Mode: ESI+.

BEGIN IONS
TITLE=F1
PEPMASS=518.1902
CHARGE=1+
324.107 999 C15H18NO7+
325.113 129
518.189 134 precursor
END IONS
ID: C26H29N3NaO7+; most likely C26H29N3O7 as [M+Na]+. No structure assigned. Class: Tetrapyrroles and derivatives. Another ion of the same compound would help confirm this. (p = 0.79).

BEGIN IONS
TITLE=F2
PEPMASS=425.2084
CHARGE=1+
190.085 342 C11H12NO2+
351.170 999 C21H23N2O3+ (loss of C3H6O2)
352.174 82
425.207 277 precursor
END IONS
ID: Likely benazepril, CCOC(=O)C(CCc1ccccc1)NC1CCc2ccccc2N(CC(=O)O)C1=O or a close isomer (C24H28N2O5, [M+H]+). Class: Carboxylic acids and derivatives. (p = 0.88).
Structure candidates for C24H28N2O5 [M+H]+, most likely first: benazepril, CCOC(=O)C(CCc1ccccc1)NC1CCc2ccccc2N(CC(=O)O)C1=O: 0.88 | other: 0.12

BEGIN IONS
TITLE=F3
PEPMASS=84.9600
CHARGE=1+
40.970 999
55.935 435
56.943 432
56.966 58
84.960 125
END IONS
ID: Likely inorganic or metal-containing ion. (p = 0.80).

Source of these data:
Organism: Homo sapiens
Acquired on: 6545 Q-TOF LC/MS
Sample: dose: 40 uL injection
Study: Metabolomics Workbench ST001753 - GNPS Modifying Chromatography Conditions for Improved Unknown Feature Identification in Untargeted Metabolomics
